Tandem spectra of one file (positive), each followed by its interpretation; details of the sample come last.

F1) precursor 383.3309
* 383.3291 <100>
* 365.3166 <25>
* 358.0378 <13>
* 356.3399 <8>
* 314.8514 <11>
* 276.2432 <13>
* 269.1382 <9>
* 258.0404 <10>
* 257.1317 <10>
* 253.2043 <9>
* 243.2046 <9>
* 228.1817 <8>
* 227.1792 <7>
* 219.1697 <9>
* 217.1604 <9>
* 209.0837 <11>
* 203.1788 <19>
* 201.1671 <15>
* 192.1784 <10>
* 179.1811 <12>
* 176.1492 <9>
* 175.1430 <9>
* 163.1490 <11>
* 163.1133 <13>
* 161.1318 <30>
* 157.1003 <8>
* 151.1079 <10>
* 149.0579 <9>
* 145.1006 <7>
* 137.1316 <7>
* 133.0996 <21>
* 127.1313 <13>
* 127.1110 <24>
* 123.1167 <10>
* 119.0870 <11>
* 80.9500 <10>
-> Tentative composition C27H43O+. RT = 7.5 min

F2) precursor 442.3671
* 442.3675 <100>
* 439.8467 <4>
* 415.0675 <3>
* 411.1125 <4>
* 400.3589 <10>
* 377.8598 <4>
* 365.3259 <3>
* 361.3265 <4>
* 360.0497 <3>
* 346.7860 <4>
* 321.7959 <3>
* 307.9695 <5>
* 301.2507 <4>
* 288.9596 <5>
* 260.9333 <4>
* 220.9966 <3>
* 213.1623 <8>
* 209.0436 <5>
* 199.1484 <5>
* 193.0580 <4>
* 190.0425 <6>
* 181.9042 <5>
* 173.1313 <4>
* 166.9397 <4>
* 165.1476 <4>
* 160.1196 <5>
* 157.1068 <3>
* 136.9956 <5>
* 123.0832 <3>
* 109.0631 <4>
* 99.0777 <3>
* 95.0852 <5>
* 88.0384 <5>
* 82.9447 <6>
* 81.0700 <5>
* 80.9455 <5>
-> Low-mass fragments fit 173.1313 C13H17+, 95.0852 C7H11+, 88.0384 C3H6NO2+, 81.0700 C6H9+. No confident formula. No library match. RT = 7.5 min

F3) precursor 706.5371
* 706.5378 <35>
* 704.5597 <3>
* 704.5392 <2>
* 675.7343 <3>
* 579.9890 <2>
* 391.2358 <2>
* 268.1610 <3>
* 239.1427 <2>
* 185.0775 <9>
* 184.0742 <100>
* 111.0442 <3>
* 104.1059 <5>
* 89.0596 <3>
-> Likely the lipid PC 30:0 (C38H76NO8P, [M+H]+). RT = 7.5 min.
Peaks:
104.1059: C5H14NO+
184.0742: C12H10NO+
706.5378: precursor

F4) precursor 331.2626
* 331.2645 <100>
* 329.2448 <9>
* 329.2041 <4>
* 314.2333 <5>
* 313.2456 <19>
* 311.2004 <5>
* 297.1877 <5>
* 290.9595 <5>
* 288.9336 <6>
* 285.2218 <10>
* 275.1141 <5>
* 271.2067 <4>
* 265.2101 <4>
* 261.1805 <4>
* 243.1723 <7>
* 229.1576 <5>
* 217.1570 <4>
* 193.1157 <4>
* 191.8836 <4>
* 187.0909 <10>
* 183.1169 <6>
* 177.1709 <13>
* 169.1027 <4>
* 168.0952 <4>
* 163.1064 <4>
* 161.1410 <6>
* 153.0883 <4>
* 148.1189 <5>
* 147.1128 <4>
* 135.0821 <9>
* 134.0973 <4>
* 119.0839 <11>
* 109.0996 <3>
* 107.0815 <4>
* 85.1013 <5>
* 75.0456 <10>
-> Low-mass fragments fit 107.0815 C3H11N2O2+, 85.1013 C6H13+. No confident formula. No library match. RT = 7.6 min

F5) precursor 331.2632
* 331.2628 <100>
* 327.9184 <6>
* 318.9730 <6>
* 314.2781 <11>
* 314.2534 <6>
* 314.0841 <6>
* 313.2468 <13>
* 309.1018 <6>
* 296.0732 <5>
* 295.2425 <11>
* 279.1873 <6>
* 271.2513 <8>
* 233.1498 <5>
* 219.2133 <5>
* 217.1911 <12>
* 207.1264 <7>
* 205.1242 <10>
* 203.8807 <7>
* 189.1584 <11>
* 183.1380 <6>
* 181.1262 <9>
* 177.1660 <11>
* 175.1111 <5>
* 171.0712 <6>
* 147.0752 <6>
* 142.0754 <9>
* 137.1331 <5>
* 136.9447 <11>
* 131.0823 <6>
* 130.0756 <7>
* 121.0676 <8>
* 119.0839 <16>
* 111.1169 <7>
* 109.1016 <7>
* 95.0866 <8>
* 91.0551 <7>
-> Tentative composition C22H35O2+. RT = 7.6 min

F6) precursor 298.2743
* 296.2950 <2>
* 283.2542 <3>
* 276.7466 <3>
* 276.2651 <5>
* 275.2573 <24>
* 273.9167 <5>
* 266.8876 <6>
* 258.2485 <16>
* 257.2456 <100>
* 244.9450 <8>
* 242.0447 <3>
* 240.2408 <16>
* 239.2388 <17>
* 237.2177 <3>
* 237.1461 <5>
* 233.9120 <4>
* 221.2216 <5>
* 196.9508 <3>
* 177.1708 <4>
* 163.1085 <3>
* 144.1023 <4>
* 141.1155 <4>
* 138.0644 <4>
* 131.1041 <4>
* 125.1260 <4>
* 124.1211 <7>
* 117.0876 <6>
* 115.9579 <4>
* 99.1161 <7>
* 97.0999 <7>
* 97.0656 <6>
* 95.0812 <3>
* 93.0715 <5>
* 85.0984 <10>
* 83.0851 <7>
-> Tentative composition C18H36NO2+. Another ion of the same compound would help confirm this. RT = 7.7 min.
Peaks:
83.0851: C6H11+
97.0999: C7H13+
99.1161: C7H15+ (C11H21NO2 lost)
144.1023: C7H14NO2+ (C11H22 lost)
257.2456: C16H33O2+ (C2H3N lost)

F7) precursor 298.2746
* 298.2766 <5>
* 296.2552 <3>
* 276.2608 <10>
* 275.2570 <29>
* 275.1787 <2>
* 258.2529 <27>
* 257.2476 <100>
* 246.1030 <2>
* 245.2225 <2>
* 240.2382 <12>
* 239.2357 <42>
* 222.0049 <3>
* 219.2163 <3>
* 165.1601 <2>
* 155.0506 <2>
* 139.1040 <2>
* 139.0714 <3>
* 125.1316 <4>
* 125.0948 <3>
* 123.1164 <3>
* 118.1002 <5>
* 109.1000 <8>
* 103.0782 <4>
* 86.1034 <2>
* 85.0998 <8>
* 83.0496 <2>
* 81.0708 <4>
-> Formula candidates: C18H36NO2+ (score 0.34, explains 33%). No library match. RT = 7.7 min

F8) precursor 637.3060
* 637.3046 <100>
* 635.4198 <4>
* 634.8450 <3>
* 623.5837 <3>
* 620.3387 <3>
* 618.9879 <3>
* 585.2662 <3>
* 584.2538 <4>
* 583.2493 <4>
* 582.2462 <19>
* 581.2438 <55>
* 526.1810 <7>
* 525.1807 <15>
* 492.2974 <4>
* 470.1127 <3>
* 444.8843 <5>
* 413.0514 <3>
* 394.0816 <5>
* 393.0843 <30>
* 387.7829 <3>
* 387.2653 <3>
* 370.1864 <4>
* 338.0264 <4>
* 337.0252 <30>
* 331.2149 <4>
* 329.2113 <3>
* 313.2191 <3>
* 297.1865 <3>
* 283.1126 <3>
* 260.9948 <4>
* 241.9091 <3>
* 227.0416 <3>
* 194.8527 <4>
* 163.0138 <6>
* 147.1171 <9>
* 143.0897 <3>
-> Tentative composition C33H51O8P2+. RT = 7.7 min.
Chance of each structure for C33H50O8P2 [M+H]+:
CC(C)(C)c1ccc(OP2(=O)OCC3(CO2)COP(=O)(Oc2ccc(C(C)(C)C)cc2C(C)(C)C)OC3)c(C(C)(C)C)c1, p=0.27
not listed, p=0.73
Peaks:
147.1171: C11H15+
329.2113: C21H29O3+
331.2149: C14H37O4P2+
337.0252: C18H10O5P+
393.0843: C15H23O8P2+
637.3046: precursor

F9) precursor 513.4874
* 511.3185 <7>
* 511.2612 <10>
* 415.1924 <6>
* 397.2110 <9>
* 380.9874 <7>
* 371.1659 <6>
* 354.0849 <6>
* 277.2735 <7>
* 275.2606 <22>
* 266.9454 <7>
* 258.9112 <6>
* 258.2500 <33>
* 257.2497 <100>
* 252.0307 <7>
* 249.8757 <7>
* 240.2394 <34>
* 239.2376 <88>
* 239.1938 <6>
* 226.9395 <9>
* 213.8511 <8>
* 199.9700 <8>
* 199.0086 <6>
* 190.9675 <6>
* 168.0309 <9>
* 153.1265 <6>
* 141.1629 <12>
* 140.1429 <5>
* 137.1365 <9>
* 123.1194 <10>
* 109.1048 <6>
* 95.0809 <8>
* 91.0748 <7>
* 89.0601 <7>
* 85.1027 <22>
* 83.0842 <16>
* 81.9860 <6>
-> Tentative composition C32H65O4+. RT = 7.7 min

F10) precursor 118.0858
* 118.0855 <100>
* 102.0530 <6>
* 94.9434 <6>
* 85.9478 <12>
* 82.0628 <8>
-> Tentative composition C5H12NO2+. This scan alone may not settle the call. RT = 7.8 min

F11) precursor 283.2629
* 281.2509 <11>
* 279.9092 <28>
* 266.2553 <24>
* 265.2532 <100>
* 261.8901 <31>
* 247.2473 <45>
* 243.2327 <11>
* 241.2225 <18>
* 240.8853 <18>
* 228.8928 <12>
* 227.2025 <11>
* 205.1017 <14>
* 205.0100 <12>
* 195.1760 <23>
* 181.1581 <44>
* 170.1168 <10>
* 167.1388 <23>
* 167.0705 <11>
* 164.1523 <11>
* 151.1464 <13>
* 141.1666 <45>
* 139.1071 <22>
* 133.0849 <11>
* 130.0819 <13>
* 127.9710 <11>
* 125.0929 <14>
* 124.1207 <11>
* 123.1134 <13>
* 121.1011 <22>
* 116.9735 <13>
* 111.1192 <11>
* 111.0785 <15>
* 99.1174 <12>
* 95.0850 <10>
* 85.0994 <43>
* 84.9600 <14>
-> Ion formula C18H35O2+; adduct and structure open. Some main peaks are unassigned, so the spectrum may be mixed. RT = 7.9 min

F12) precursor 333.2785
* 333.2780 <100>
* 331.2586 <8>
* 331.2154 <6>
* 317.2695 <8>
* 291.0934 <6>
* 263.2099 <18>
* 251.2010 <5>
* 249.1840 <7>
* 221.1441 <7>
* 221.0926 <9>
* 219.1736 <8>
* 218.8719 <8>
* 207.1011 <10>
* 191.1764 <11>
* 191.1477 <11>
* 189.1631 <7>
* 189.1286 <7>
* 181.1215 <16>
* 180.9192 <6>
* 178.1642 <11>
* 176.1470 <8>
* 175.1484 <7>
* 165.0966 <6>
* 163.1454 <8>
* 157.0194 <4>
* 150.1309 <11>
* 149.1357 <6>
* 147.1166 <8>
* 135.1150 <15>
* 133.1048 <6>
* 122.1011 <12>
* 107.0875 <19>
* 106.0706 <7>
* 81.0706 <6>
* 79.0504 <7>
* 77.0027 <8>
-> Tentative composition C22H37O2+. RT = 7.9 min

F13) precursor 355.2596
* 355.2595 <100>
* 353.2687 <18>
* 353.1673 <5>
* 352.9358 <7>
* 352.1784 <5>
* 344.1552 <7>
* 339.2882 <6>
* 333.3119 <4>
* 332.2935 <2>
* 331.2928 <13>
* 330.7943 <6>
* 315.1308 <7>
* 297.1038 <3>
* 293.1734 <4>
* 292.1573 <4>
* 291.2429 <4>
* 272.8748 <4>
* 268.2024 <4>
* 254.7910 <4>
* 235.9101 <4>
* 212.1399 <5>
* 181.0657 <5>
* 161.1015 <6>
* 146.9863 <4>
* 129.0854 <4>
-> Tentative composition C22H36NaO2+. Another ion of the same compound would help confirm this. RT = 7.9 min

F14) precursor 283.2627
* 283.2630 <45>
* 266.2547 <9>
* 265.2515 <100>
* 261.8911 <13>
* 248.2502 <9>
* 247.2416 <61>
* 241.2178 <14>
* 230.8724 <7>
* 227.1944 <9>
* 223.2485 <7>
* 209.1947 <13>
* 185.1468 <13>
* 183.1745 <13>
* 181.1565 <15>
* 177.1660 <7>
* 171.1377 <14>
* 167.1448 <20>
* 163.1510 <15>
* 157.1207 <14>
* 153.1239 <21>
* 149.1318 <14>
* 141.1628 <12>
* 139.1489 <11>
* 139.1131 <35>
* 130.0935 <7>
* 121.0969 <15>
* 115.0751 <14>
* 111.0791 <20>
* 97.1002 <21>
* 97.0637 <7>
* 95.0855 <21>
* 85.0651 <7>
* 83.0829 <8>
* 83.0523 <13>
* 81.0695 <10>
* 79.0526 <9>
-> Ion formula C18H35O2+; adduct and structure open. This scan alone may not settle the call. RT = 8.0 min.
Peaks:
81.0695: C6H9+
85.0651: C5H9O+ (C13H26O lost)
95.0855: C7H11+ (C11H24O2 lost)
97.0637: C6H9O+ (C12H26O lost)
97.1002: C7H13+ (C11H22O2 lost)
111.0791: C7H11O+ (C11H24O lost)
115.0751: C6H11O2+ (C12H24 lost)
141.1628: C10H21+ (C8H14O2 lost)
149.1318: C11H17+ (C7H18O2 lost)
171.1377: C10H19O2+ (C8H16 lost)
183.1745: C12H23O+ (C6H12O lost)
247.2416: C18H31+ (2 H2O lost)
265.2515: C18H33O+ (H2O lost)
283.2630: precursor

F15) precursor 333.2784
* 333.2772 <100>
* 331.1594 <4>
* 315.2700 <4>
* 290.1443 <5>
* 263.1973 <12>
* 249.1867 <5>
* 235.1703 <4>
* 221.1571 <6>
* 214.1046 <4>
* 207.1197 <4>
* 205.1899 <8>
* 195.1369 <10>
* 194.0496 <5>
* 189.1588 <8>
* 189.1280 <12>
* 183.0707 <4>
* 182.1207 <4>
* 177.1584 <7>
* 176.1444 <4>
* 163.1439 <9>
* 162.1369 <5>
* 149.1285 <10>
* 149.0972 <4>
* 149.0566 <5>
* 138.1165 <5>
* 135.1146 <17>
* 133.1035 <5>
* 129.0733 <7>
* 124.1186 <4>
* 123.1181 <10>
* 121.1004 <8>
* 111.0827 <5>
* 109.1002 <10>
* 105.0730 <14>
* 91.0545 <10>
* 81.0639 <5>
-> Ion formula C22H37O2+; adduct and structure open. RT = 8.0 min

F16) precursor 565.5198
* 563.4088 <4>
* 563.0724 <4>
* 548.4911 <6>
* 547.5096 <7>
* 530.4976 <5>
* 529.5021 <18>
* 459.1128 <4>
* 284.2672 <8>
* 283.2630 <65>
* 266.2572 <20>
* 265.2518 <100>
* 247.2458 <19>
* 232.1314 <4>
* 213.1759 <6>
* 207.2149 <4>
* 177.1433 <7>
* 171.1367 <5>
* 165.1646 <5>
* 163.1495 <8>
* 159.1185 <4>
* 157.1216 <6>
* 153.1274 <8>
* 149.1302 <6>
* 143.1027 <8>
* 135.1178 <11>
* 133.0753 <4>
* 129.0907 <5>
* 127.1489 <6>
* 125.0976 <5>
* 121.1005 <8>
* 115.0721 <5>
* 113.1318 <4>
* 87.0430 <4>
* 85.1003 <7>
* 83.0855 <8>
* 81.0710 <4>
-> Ion formula C36H69O4+; adduct and structure open. This scan alone may not settle the call. RT = 8.0 min.
Peaks:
83.0855: C6H11+
85.1003: C6H13+
87.0430: C4H7O2+
121.1005: C9H13+
129.0907: C7H13O2+
153.1274: C10H17O+
157.1216: C9H17O2+
171.1367: C10H19O2+
265.2518: C18H33O+
283.2630: C18H35O2+

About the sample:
Organism or sample type: Mus musculus
Mass spectrometer: Bruker impact HD (Q-TOF)
Study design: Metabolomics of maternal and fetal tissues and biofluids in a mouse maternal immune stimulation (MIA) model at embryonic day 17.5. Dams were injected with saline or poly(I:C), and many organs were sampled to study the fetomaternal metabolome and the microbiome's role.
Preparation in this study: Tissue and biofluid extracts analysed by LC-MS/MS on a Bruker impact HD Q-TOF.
Sample metadata: time: embryonic day 17.5
Data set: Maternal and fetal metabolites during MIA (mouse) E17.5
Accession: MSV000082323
